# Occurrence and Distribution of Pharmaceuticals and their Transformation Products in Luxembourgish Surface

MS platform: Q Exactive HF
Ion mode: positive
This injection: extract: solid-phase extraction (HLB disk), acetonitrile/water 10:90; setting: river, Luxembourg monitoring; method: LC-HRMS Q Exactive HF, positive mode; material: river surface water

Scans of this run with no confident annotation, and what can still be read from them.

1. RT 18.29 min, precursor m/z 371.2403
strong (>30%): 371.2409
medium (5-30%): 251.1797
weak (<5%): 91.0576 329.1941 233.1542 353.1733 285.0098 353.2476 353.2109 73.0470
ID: Precursor loses C3H6 to 329.1941. Formula: undetermined. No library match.

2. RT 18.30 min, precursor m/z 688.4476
strong (>30%): 131.0705 [C6H11O3+] 59.0494 [C3H7O+]
medium (5-30%): 103.0755 [C5H11O2+] 117.0548 [C5H9O3+] 89.0599 [C4H9O2+] 117.0912 [C6H13O2+]
ID: Likely formula C32H62O14 ([M+NH4]+, ion C32H66NO14+).

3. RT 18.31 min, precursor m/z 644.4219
strong (>30%): 131.0705 [C6H11O3+] 59.0494 [C3H7O+]
medium (5-30%): 103.0755 [C5H11O2+] 117.0912 [C6H13O2+] 89.0599 [C4H9O2+]
weak (<5%): 133.0862 [C6H13O3+]
ID: Likely formula C30H58O13 ([M+NH4]+, ion C30H62NO13+).

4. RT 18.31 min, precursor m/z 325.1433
strong (>30%): 223.0757 [C15H11O2+ loss of C5H10O2] 233.0601 325.1423 [C20H21O4+ precursor]
medium (5-30%): 251.1067 [C17H15O2+ loss of C3H6O2] 251.0704 [C16H11O3+ loss of C4H10O] 179.0857 [C14H11+ loss of C6H10O4] 195.0807 [C14H11O+ loss of C6H10O3] 307.1719 67.0544 [C5H7+] 142.9389
ID: Likely formula C20H20O4 ([M+H]+, ion C20H21O4+).

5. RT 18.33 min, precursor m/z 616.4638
strong (>30%): 59.0494 [C3H7O+] 117.0912 [C6H13O2+]
medium (5-30%): 57.0338 [C3H5O+] 89.0599 [C4H9O2+ (*COC(C)CO)] 175.1331 [C9H19O3+] 115.0756 [C6H11O2+]
weak (<5%): 99.0807 [C6H11O+]
ID: Likely PPG (10), CC(O)COC(C)COC(C)COC(C)COC(C)COC(C)COC(C)COC(C)COC(C)COC(C)CO (C30H62O11, [M+NH4]+).
Possible structures for C30H62O11 [M+NH4]+ (probability): PPG (10), CC(O)COC(C)COC(C)COC(C)COC(C)COC(C)COC(C)COC(C)COC(C)COC(C)CO: 0.80; CC(O)COC(C)COC(C)COC(C)COC(C)COCC(C)OCC(C)OCC(C)OCC(C)OCC(C)O: 0.06; other: 0.14

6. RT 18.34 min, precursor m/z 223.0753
strong (>30%): 167.0858 [C13H11+ loss of C2O2] 195.0808 [C14H11O+ loss of CO] 223.0756 [C15H11O2+ precursor]
medium (5-30%): 177.0702 [C14H9+ loss of CH2O2] 205.0763 179.0859 [C14H11+ loss of CO2] 178.0782
weak (<5%): 145.0288 [C9H5O2+ loss of C6H6] 165.0702 [C13H9+ loss of C2H2O2]
ID: Likely formula C15H10O2 ([M+H]+, ion C15H11O2+).
Possible structures for C15H10O2 [M+H]+ (probability): benzalcoumaranone, O=C1Oc2ccccc2C1=Cc1ccccc1: 0.26; 3-(phenylmethylene)-1-isobenzofuranone, O=C1OC(=Cc2ccccc2)c2ccccc21: 0.07; 3-Phenylcoumarin, O=c1oc2ccccc2cc1-c1ccccc1: 0.06; 4-phenylisochromen-1-one, O=c1occ(-c2ccccc2)c2ccccc12: 0.03; other: 0.58

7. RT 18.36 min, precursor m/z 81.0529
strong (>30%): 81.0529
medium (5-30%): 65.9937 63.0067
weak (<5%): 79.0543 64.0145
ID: Best ion formula, uncertain: C5H6N+. What was isolated is the M+1 isotope of that ion.

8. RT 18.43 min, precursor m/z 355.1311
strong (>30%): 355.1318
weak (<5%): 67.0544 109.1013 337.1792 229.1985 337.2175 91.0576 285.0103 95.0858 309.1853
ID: Best ion formula, uncertain: C19H24KO4+.

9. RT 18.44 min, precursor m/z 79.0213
strong (>30%): 79.0213 [C2H7OS+ precursor] 63.9979
medium (5-30%): 61.0109 [C2H5S+ loss of H2O] 62.0187
ID: [M+H]+ of C2H6OS: Dimethyl sulfoxide, C[S+](C)[O-].
Possible structures for C2H6OS [M+H]+ (probability): Dimethyl sulfoxide, C[S+](C)[O-]: 0.90; other: 0.10

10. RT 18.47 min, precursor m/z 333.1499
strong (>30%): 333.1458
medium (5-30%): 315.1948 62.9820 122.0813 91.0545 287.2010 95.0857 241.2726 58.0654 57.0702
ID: By mass alone: 122.0813 C4H12NO3+, 95.0857 C7H11+, 91.0545 C7H7+, 58.0654 C3H8N+, 57.0702 C4H9+. Commonly read as 91.0545 (benzyl or tropylium), though other structures fit. Formula: undetermined. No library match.

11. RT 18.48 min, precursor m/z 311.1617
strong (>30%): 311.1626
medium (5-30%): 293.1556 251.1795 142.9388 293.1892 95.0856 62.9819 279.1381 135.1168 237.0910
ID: Composition C18H24NaO3+; not identified further. Another ion of the same compound would help confirm this.

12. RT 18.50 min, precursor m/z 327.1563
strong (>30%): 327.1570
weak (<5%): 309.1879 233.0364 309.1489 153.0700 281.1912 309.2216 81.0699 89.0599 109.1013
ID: Composition C18H24NaO4+; not identified further. Another ion of the same compound would help confirm this.

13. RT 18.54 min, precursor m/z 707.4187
strong (>30%): 635.3987 707.4163 [C33H64NaO14+ precursor]
medium (5-30%): 563.3773 89.0599 [C4H9O2+]
weak (<5%): 59.0494 [C3H7O+] 133.0862 [C6H13O3+]
ID: Likely formula C33H64O14 ([M+Na]+, ion C33H64NaO14+). Another ion of the same compound would help confirm this.

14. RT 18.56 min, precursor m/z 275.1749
strong (>30%): 98.0238 [C4H4NO2+ loss of C12H19N] 182.1178 [C10H16NO2+ loss of C6H7N] 257.1535 215.1436 [C15H19O+ loss of CH4N2O] 257.1902 85.1014 [C6H13+ loss of C10H10N2O2] 123.0807 [C8H11O+ loss of C8H12N2O]
medium (5-30%): 105.0701 [C8H9+ loss of C8H14N2O2] 133.0763 [C8H9N2+ loss of C8H14O2] 95.0858 [C7H11+ loss of C9H12N2O2]
ID: Likely formula C16H22N2O2 ([M+H]+, ion C16H23N2O2+).
Possible structures for C16H22N2O2 [M+H]+ (probability): N'-(3,3-dimethylbutan-2-yl)-N-phenylbut-2-enediamide, CC(NC(=O)C=CC(=O)Nc1ccccc1)C(C)(C)C: 0.11; other: 0.89

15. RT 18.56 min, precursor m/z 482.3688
strong (>30%): 57.0338 [C3H5O+] 59.0494 [C3H7O+]
medium (5-30%): 157.1225 [C9H17O2+] 99.0806 [C6H11O+] 115.0756 [C6H11O2+] 117.0913 [C6H13O2+] 461.2733 81.0699 [C6H9+]
ID: Likely formula C24H48O8 ([M+NH4]+, ion C24H52NO8+). Likely class: Organooxygen compounds.
Possible structures for C24H48O8 [M+NH4]+ (probability): C=CCOCC(C)OCC(C)OCC(C)OCC(C)OCC(C)OCC(C)OCC(C)O (in silico): 0.22; other: 0.78
